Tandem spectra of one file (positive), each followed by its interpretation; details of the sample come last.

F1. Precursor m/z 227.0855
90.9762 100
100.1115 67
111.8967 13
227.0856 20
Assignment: Likely siloxane background ion. This scan alone may not settle the call. The spectrum may be mixed. RT 506 s. Collision energy 35.

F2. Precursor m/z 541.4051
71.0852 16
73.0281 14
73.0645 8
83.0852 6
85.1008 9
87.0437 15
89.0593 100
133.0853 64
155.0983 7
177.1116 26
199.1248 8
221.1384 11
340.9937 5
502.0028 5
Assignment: Candidate ion formulas, none certain: C29H58NaO7+ 0.09. RT 113 s. Collision energy 35.

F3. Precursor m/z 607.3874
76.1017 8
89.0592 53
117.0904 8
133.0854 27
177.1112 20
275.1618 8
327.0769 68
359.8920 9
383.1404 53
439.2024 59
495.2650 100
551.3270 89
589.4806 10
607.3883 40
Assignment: Best ion formula, uncertain: C38H56O4P+. The spectrum may be mixed. RT 99 s. Collision energy 35.
Annotated peaks: 327.0769: C18H16O4P+; 439.2024: C26H32O4P+; 495.2650: C30H40O4P+; 551.3270: C34H48O4P+ (C4H8 lost); 607.3883: precursor

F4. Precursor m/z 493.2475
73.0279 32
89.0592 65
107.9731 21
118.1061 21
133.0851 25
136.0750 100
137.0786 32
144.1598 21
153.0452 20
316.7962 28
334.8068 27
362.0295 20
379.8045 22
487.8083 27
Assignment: Best ion formula, uncertain: C23H34N5O7+. What was isolated is the M+1 isotope of that ion. The spectrum may be mixed. RT 311 s. Collision energy 35.

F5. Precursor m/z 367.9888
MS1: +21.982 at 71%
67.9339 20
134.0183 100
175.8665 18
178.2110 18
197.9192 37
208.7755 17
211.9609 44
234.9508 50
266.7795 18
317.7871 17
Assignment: Likely inorganic or metal-containing ion. RT 600 s. Collision energy 35.

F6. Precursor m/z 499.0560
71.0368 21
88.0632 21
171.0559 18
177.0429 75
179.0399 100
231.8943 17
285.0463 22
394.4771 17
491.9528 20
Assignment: Not annotated. RT 478 s. Collision energy 35.

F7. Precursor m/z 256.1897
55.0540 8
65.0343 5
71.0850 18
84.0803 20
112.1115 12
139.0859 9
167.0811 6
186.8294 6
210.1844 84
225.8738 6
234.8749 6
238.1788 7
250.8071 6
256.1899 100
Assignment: Likely formula C14H25NO3 ([M+H]+, ion C14H26NO3+). RT 124 s. Collision energy 35.
Annotated peaks: 55.0540: C4H7+; 71.0850: C5H11+; 84.0803: C5H10N+; 112.1115: C7H14N+; 210.1844: C13H24NO+ (CH2O2 lost); 238.1788: C14H24NO2+ (H2O lost); 256.1899: precursor

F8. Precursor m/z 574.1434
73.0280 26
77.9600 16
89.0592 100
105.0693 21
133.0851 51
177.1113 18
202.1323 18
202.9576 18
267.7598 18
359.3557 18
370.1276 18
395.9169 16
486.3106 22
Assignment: Candidate ion formulas, none certain: C25H30NNaO11P+ 0.21. RT 151 s. Collision energy 35.

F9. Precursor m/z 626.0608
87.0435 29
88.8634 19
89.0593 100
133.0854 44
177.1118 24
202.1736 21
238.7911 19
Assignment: Candidate ion formulas, none certain: C24H20NO19+ 0.35. The spectrum may be mixed. RT 358 s. Collision energy 35.

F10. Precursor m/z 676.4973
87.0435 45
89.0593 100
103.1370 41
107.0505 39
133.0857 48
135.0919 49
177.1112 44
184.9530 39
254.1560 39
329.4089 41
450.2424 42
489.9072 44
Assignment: Best ion formula, uncertain: C36H70NO10+. This spectrum alone may not be enough to confirm it. RT 122 s. Collision energy 35.

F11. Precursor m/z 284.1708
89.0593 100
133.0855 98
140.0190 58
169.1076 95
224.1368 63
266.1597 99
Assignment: Best ion formula, uncertain: C12H22N5O3+. The spectrum may be mixed. RT 464 s. Collision energy 35.
Annotated peaks: 169.1076: C7H13N4O+; 266.1597: C12H20N5O2+ (H2O lost)

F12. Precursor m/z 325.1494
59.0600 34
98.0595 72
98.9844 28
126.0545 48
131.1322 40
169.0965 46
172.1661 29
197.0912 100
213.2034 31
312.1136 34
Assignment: Best ion formula, uncertain: C14H21N4O5+. RT 310 s. Collision energy 35.
Annotated peaks: 59.0600: C2H7N2+; 98.0595: C5H8NO+; 126.0545: C6H8NO2+; 169.0965: C8H13N2O2+; 197.0912: C9H13N2O3+

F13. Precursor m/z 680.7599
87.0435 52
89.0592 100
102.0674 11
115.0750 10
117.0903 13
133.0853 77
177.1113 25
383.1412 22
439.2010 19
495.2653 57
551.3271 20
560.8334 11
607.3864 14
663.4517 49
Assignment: No confident match or formula. The spectrum may be mixed. RT 452 s. Collision energy 35.

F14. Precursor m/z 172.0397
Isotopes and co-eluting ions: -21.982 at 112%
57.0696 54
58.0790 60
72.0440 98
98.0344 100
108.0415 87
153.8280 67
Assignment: Likely formula C5H11NO2S ([M+Na]+, ion C5H11NNaO2S+). Another ion of the same compound would help confirm this. RT 253 s. Collision energy 35.
Annotated peaks: 57.0696: C4H9+; 72.0440: C3H6NO+ (C2H5NaOS lost); 108.0415: C4H7NNaO+ (CH4OS lost)

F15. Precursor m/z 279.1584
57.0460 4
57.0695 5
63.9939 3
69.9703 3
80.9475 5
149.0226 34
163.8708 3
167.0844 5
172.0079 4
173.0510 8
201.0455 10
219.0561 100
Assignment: The ion is C16H23O4+. The spectrum may be mixed. RT 722 s. Collision energy 35.

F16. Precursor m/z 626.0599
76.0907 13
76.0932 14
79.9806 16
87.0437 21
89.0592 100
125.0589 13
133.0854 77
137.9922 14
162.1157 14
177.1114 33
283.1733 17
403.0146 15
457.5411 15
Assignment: Candidate ion formulas, none certain: C16H26N3O19P2+ 0.34. The spectrum may be mixed. RT 388 s. Collision energy 35.

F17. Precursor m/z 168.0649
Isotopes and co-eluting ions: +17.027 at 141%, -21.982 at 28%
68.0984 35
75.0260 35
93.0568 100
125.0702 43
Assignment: Likely formula C8H9NO3 ([M+H]+, ion C8H10NO3+). Some main peaks are unassigned, so the spectrum may be mixed. RT 190 s. Collision energy 35.

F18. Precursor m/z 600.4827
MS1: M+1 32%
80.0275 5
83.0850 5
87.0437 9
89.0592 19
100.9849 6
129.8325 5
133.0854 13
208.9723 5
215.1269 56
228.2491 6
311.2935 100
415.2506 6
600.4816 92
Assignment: Candidate ion formulas, none certain: C34H66NO7+ 0.60. If C34H66NO7+: fragment formulas: 311.2935 C20H39O2+, 215.1269 C11H19O4+, 87.0437 C4H7O2+, 83.0850 C6H11+. RT 144 s. Collision energy 35.

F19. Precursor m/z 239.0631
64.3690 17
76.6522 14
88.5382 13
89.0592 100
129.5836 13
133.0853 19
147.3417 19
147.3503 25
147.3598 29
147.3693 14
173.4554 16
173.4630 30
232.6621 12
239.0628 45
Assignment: Best ion formula, uncertain: C8H12N2NaO5+. Another ion of the same compound would help confirm this. Some main peaks are unassigned, so the spectrum may be mixed. The spectrum may be mixed. RT 337 s. Collision energy 35.

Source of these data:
Sample origin: Homo sapiens
Acquired on: Obitrap ID-X Tribrid
Time: 2-10 days (fresh, pre-placement)
Decomposition stage: Fresh
Method: HILIC, positive ESI, metabolomics
Clinical group: deceased body donor
Material: tibial bone
Data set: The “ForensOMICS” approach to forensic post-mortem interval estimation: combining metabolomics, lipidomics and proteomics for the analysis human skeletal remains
